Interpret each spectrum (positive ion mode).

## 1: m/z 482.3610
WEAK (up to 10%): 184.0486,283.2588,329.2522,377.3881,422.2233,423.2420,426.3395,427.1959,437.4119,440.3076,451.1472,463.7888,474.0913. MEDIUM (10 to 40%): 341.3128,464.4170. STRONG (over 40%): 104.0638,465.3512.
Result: The ion is C24H53NO6P+. This scan alone may not settle the call. RT 1325 s.

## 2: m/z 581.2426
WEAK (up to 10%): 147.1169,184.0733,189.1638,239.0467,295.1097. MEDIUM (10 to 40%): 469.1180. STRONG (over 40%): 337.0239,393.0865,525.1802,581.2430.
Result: Candidate ion formulas, none certain: C23H42NaO15+ 0.14. Precursor loses C4H8 to 525.1802. Fragments with one fitting formula: 147.1169 C11H15+. RT 1339 s.

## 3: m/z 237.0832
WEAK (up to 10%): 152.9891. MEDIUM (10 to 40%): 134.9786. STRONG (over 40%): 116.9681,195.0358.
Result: Likely calcium adduct ion: CaC8H21O3S+. (p = 0.93). RT 1341 s.

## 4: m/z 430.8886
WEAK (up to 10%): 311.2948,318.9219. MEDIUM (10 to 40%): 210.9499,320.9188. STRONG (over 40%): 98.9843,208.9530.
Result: Likely inorganic or metal-containing ion. (p = 0.80). RT 1351 s.

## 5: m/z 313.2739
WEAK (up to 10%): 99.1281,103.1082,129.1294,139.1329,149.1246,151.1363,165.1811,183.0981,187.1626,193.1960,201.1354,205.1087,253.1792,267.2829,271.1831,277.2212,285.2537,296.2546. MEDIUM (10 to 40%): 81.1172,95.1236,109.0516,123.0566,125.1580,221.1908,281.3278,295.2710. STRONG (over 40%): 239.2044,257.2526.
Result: The ion is C19H37O3+. This scan alone may not settle the call. RT 1355 s.

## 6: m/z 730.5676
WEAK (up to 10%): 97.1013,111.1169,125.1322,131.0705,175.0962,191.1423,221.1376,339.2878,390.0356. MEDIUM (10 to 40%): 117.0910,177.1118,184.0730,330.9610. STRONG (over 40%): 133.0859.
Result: Fragments with one fitting formula: 133.0859 C6H13O3+, 117.0910 C6H13O2+, 97.1013 C7H13+. RT 1355 s.

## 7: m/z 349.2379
WEAK (up to 10%): 95.0854 [C7H11+],109.1013 [C8H13+],121.1021 [C9H13+],123.1170 [C9H15+],135.1162 [C10H15+],149.1318 [C11H17+],163.1486,179.9143,189.0180,189.9334,193.8844,229.1580,233.0434,244.1023,261.0387,299.2733,305.0276,327.1103. STRONG (over 40%): 149.0232 [C8H5O3+].
Result: Ion C21H33O4+, likely [M+H]+ of C21H32O4; structure open. (p = 0.79). RT 1357 s.

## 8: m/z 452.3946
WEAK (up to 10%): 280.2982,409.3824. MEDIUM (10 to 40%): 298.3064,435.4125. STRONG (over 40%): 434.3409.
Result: Best ion formula, uncertain: C24H54NO6+. This scan alone may not settle the call. Some main peaks are unassigned, so the spectrum may be mixed. RT 1359 s.

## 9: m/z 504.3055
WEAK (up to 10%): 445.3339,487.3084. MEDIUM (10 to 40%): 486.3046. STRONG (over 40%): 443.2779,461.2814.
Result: Likely the lipid LPE 18:0 (C23H48NO7P, [M+Na]+). This scan alone may not settle the call. (p = 0.89). RT 1364 s.

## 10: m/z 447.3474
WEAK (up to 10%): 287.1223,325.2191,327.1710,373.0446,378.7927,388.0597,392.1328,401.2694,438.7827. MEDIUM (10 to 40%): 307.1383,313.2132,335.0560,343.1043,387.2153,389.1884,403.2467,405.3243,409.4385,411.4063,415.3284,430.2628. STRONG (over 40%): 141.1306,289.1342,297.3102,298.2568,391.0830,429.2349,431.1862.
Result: The ion is C28H47O4+. This scan alone may not settle the call. Some main peaks are unassigned, so the spectrum may be mixed. RT 1365 s.

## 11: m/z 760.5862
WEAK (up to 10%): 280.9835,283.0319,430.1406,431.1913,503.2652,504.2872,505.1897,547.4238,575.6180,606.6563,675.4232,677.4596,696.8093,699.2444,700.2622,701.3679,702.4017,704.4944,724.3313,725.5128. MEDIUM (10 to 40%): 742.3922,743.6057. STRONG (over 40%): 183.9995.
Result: The ion is C42H83NO8P+. RT 1367 s.

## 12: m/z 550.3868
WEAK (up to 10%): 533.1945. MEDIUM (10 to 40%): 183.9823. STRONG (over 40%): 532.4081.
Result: The ion is C28H57NO7P+. This scan alone may not settle the call. Some main peaks are unassigned, so the spectrum may be mixed. RT 1369 s.

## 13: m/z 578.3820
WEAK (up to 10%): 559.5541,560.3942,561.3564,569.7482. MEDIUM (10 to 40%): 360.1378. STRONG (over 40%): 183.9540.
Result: Best ion formula, uncertain: C29H57NO8P+. This scan alone may not settle the call. RT 1374 s.

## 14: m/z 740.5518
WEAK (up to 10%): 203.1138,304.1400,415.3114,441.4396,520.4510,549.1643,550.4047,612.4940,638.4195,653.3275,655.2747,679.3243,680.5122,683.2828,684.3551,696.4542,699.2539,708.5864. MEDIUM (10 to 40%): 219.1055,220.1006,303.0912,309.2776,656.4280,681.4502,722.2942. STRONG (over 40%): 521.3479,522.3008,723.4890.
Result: The ion is C38H78NO12+. This scan alone may not settle the call. Some main peaks are unassigned, so the spectrum may be mixed. RT 1376 s.

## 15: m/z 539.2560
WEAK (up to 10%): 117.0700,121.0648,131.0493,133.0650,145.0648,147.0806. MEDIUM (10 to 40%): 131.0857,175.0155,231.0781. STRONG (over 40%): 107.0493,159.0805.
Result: Candidate ion formulas, none certain: C31H40O6P+ 0.49. Fragments with one fitting formula: 131.0857 C10H11+, 107.0493 C7H7O+. RT 1377 s.

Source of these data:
Species: Homo sapiens
Instrument: LTQ Orbitrap Velos
Extract: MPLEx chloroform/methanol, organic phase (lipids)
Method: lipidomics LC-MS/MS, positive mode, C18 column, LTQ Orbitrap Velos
Material: cultured lung cells, lipid extract
Strain: Calu-3
Treatment: mock infection
Time: 7 h
Title: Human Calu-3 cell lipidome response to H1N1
